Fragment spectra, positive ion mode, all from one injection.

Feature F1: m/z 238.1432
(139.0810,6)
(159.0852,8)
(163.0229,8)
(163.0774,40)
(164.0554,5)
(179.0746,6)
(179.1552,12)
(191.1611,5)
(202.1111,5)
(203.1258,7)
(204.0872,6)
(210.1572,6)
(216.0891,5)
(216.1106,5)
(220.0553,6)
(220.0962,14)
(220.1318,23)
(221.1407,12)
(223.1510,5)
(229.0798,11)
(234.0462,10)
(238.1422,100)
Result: Ion formula probably C13H20NO3+. This spectrum alone may not be enough to confirm it. Observed at 2.6 min.

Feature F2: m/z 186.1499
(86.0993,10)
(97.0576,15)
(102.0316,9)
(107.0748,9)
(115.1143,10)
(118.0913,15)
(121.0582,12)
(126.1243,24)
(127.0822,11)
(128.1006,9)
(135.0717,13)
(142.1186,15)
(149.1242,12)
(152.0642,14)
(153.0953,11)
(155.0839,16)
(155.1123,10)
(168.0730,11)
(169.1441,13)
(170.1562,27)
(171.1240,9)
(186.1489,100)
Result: Ion formula probably C10H20NO2+. A better scan would help confirm this. Much of the strong signal is not assigned to this ion. Observed at 2.1 min.

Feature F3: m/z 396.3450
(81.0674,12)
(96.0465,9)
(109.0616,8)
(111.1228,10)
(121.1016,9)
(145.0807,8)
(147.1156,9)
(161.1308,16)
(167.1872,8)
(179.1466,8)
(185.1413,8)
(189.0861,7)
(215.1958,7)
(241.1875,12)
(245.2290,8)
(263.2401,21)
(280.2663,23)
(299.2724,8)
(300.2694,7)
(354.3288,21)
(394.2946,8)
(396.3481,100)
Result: Ion formula probably C24H46NO3+. Observed at 8.4 min.

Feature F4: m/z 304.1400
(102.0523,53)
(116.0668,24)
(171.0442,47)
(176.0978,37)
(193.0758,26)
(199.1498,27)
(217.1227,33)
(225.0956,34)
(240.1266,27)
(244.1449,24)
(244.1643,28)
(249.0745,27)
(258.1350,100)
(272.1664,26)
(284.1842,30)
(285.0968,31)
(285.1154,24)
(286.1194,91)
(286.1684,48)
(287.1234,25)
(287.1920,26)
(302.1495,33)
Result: Neutral losses: CH2O2 to 258.1350, CH2O2 + H2O to 240.1266. Observed at 2.3 min.

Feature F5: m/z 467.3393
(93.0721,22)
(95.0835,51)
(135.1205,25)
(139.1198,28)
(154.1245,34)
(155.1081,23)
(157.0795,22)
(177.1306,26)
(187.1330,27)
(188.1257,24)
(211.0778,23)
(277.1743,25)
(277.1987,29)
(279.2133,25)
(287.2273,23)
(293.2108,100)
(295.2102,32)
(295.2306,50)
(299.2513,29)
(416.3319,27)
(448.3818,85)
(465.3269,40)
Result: By mass alone: 154.1245 C9H16NO+. Observed at 7.5 min.

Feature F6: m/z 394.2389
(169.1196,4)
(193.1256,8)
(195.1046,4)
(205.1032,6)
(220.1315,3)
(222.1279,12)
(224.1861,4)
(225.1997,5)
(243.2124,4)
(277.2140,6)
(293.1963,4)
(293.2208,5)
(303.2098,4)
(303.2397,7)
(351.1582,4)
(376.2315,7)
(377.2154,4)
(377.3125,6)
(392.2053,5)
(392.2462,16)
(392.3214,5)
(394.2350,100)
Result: Neutral losses: NH3 to 377.2154, H2O to 376.2315. Observed at 5.9 min.

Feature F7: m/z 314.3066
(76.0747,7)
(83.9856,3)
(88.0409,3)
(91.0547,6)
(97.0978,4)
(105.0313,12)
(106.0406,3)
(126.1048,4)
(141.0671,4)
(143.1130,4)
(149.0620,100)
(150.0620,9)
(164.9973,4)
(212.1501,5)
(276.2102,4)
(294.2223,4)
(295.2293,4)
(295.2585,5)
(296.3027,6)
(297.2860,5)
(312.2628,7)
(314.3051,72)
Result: Ion formula probably C19H40NO2+. A better scan would help confirm this. Much of the strong signal is not assigned to this ion. Observed at 7.0 min.

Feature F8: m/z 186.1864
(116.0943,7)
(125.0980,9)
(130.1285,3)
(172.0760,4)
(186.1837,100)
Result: Ion formula probably C11H24NO+. A better scan would help confirm this. Observed at 9.4 min.

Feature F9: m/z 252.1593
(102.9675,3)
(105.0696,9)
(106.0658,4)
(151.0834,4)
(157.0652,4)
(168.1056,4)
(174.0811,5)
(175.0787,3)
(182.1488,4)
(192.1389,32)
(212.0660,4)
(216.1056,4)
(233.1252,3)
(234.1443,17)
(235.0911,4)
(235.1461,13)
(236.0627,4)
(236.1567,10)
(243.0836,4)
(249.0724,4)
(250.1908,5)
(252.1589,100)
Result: Ion formula probably C14H22NO3+. Observed at 2.3 min.

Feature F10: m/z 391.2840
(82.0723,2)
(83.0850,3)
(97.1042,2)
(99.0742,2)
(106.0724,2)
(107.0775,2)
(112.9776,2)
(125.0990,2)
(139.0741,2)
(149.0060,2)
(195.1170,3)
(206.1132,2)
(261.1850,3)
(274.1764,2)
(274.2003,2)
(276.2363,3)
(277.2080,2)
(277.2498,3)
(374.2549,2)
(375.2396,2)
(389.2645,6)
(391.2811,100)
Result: By mass alone: 83.0850 C6H11+. Observed at 7.0 min.

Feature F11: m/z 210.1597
(91.0546,4) = C7H7+
(95.0614,12) = C5H7N2+
(95.0857,3) = C7H11+
(96.0660,3)
(105.0326,17) = C7H5O+
(112.0900,17)
(113.0613,4)
(125.0148,2)
(129.0624,3)
(149.0618,37)
(150.0654,2)
(165.1189,4)
(165.1449,9)
(169.0423,2)
(175.0678,3)
(193.0848,3)
(193.1346,35) = C11H17N2O+ (NH3 lost)
(194.1503,2)
(196.0400,3)
(197.0677,4)
(201.1417,3)
(210.1600,100) = C11H20N3O+ precursor
Result: Ion formula probably C11H20N3O+. (p = 0.57). Observed at 2.1 min.

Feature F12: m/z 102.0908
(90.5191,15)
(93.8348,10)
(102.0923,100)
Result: Ion formula probably C5H12NO+. May be an in-source fragment. Observed at 1.1 min.

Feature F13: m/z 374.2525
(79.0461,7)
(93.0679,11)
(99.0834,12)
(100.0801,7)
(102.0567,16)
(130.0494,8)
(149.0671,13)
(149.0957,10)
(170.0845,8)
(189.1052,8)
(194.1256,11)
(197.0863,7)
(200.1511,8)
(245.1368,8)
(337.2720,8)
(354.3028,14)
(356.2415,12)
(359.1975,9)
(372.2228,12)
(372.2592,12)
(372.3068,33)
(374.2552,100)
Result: Neutral losses: H2O to 356.2415. By mass alone: 102.0567 C4H8NO2+. Observed at 5.0 min.

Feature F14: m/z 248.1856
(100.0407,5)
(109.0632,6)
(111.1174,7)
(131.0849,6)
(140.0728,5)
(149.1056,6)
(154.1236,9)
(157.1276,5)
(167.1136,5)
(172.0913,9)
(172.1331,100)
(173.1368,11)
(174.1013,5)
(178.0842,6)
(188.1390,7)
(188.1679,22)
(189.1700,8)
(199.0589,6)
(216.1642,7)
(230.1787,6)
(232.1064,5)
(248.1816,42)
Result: Formula candidates: C12H26NO4+, score 0.63. Under C12H26NO4+: main product ions: 172.1331 C9H18NO2+, 154.1236 C9H16NO+, 131.0849 C10H11+, 111.1174 C8H15+, 109.0632 C7H9O+, 100.0407 C4H6NO2+. Observed at 2.4 min.

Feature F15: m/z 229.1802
(85.0687,5)
(95.0847,6) = C7H11+
(99.0676,4)
(100.9883,5)
(109.0765,5)
(109.1004,39) = C8H13+
(111.0817,8) = C7H11O+
(119.0341,6)
(127.1115,8) = C8H15O+
(128.9167,5)
(137.0740,5)
(149.0585,4)
(155.0889,12)
(155.1062,19) = C9H15O2+ (C4H10O lost)
(157.0806,7)
(173.1160,100) = C9H17O3+ (C4H8 lost)
(174.1059,8)
(175.1153,6)
(188.1337,5)
(193.1295,5)
(211.1291,11)
(229.1787,39) = C13H25O3+ precursor
Result: Ion formula probably C13H25O3+. A better scan would help confirm this. (p = 0.79). Observed at 5.7 min.

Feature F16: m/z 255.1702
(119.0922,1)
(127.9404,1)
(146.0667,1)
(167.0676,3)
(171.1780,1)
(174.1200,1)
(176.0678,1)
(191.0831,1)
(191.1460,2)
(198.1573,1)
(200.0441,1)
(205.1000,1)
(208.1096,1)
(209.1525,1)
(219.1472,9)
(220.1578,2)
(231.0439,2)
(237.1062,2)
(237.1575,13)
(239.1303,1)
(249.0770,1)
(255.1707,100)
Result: Formula candidates: C13H23N2O3+, score 0.86. The first would be C13H22N2O3 as [M+H]+. Under C13H23N2O3+: peaks explained: 237.1575 C13H21N2O2+, 219.1472 C13H19N2O+. Observed at 2.2 min.

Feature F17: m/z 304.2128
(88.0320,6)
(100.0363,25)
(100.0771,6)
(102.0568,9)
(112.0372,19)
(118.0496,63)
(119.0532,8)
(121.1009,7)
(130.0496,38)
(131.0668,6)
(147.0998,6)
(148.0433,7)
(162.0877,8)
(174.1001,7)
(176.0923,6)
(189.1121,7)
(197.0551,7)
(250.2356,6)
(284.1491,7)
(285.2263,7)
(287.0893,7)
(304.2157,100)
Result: By mass alone: 118.0496 C4H8NO3+, 102.0568 C4H8NO2+, 100.0771 C5H10NO+. Observed at 4.6 min.

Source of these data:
Organism or sample type: Homo sapiens
Mass spectrometer: maXis
This injection: treatment: decomposition of donor body outdoors; extract: 80% methanol; material: skin swab; method: reverse phase C18, positive ESI, maXis II; clinical group: deceased
Title: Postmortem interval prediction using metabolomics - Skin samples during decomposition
